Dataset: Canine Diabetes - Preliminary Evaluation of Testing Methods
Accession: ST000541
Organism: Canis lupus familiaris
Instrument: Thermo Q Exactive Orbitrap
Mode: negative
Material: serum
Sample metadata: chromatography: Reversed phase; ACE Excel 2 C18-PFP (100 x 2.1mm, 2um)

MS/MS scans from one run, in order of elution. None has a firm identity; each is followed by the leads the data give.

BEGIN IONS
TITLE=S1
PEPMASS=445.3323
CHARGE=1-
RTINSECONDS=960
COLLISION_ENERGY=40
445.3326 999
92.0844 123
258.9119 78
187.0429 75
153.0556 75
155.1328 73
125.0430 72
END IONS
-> Best ion formula, uncertain: C28H45O4-.

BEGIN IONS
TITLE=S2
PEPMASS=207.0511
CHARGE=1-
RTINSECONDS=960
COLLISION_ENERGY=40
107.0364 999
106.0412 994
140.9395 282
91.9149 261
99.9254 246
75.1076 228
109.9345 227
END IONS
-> Ion formula C7H11O7-; adduct and structure open. This scan alone may not settle the call.

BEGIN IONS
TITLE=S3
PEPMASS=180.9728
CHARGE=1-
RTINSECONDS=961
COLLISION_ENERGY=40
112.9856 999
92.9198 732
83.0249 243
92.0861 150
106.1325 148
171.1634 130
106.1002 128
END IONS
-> Best ion formula, uncertain: C3HF3NaO4-. Another ion of the same compound would help confirm this.

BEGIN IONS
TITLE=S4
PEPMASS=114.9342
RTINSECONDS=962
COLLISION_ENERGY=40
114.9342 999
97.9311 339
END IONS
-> Reads as inorganic or metal-containing ion. This scan alone may not settle the call. Estimated probability 0.78.

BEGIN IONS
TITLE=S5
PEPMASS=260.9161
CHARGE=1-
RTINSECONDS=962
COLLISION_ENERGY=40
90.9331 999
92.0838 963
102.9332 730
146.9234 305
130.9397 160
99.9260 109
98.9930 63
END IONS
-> Reads as inorganic or metal-containing ion. Estimated probability 0.80.

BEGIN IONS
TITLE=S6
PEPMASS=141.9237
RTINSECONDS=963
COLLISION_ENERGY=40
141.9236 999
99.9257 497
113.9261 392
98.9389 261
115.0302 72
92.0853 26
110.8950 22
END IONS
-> Reads as inorganic or metal-containing ion. Estimated probability 0.80.

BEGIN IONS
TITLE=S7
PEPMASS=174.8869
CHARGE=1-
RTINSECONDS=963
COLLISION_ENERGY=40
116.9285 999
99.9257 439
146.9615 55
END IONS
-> Reads as inorganic or metal-containing ion. Estimated probability 0.80.

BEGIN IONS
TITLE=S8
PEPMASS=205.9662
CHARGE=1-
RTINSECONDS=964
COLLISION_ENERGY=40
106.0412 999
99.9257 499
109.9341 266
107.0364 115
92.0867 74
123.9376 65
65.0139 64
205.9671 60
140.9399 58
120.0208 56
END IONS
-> Unknown.

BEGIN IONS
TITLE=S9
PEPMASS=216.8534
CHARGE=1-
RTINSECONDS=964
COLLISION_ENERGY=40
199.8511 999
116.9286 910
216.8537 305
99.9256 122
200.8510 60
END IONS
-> Reads as inorganic or metal-containing ion. Estimated probability 0.80.

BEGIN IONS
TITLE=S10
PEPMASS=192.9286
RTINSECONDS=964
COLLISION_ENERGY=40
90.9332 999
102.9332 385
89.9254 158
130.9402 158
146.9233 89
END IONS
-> Reads as inorganic or metal-containing ion. Estimated probability 0.80.

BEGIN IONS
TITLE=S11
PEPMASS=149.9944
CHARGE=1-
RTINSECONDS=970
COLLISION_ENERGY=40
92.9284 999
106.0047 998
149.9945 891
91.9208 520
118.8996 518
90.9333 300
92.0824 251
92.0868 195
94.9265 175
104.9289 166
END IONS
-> Reads as inorganic or metal-containing ion. This scan alone may not settle the call. Estimated probability 0.78.

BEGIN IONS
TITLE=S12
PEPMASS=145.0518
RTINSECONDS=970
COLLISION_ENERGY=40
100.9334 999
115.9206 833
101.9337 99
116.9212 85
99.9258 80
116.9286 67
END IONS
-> Reads as inorganic or metal-containing ion. Estimated probability 0.80. The spectrum may be mixed.

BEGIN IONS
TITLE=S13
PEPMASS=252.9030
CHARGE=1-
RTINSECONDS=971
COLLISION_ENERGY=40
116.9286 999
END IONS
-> Reads as inorganic or metal-containing ion. Estimated probability 0.80.

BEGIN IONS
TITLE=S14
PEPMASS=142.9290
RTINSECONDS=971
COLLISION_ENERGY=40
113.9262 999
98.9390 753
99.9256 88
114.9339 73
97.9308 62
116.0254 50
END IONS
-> Reads as inorganic or metal-containing ion. Estimated probability 0.80.

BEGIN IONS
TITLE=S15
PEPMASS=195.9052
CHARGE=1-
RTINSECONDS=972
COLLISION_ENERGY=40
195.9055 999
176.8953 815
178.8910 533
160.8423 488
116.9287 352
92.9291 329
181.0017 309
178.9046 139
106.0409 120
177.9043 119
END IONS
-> Reads as inorganic or metal-containing ion. Estimated probability 0.80.

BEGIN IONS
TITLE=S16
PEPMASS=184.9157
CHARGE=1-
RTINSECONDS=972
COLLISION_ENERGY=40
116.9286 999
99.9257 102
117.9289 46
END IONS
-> Reads as inorganic or metal-containing ion. Estimated probability 0.80.

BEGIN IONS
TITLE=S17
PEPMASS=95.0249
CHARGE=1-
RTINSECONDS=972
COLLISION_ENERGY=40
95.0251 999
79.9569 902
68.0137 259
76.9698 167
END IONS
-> Best ion formula, uncertain: C4H3N2O-. The call may need more than this one scan. The spectrum may be mixed.

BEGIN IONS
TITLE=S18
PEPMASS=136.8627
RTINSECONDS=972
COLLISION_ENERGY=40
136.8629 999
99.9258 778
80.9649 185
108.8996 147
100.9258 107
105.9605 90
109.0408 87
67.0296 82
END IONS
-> Reads as inorganic or metal-containing ion. Estimated probability 0.80. The spectrum may be mixed.

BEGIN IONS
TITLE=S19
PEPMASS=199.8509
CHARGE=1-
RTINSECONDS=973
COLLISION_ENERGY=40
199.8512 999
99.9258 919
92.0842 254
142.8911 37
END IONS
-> Reads as inorganic or metal-containing ion. This scan alone may not settle the call. Estimated probability 0.78.

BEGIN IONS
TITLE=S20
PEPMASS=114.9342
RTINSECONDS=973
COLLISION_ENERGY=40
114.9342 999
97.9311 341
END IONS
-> Reads as inorganic or metal-containing ion. This scan alone may not settle the call. Estimated probability 0.78.

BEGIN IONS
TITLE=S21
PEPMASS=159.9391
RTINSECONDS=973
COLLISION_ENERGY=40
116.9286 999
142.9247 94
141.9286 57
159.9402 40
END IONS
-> Reads as inorganic or metal-containing ion. Estimated probability 0.80.

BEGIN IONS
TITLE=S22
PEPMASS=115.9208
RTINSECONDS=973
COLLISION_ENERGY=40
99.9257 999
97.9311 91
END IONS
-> Reads as inorganic or metal-containing ion. This scan alone may not settle the call. Estimated probability 0.78.

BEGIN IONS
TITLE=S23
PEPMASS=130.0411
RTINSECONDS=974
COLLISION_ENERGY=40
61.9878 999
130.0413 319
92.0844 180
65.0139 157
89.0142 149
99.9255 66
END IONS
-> Best ion formula, uncertain: C7H4N3-. Much of the strong signal is not assigned to this ion. The spectrum may be mixed.

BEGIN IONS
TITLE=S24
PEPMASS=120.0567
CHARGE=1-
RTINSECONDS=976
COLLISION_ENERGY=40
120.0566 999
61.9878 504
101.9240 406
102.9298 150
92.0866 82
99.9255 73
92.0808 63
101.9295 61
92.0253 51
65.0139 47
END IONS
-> Reads as inorganic or metal-containing ion. Estimated probability 0.80. The spectrum may be mixed.

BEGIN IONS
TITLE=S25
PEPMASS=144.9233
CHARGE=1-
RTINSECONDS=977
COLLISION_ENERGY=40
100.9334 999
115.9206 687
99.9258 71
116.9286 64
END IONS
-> Reads as inorganic or metal-containing ion. Estimated probability 0.80.

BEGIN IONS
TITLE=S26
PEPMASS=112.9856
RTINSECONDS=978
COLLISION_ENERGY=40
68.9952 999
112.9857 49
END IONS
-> [M-H]- of C2HF3O2, probably Trifluoroacetic acid, O=C(O)C(F)(F)F. Likely class: Carboxylic acids and derivatives. Estimated probability 0.81.
Fragment ions: 112.9857: C2F3O2- precursor; 68.9952: CF3- (loss of CO2)
Chance of each structure for C2HF3O2 [M-H]-: 0.81 Trifluoroacetic acid, O=C(O)C(F)(F)F; 0.19 other

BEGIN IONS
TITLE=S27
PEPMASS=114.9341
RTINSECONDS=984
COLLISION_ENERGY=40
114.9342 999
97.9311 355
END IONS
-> Reads as inorganic or metal-containing ion. This scan alone may not settle the call. Estimated probability 0.78.

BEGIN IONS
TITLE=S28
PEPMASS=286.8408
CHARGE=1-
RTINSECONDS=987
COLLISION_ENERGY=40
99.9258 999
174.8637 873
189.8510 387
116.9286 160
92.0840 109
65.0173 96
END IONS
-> Reads as inorganic or metal-containing ion. Estimated probability 0.80.

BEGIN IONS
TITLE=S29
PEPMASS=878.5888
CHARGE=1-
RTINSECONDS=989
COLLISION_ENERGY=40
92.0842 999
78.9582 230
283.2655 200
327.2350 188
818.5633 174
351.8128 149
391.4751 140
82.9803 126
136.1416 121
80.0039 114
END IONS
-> Best ion formula, uncertain: C49H85NO10P-. This scan alone may not settle the call. Much of the strong signal is not assigned to this ion.

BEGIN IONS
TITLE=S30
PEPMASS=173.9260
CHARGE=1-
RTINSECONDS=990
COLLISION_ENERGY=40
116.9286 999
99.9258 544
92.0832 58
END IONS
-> Reads as inorganic or metal-containing ion. Estimated probability 0.80.
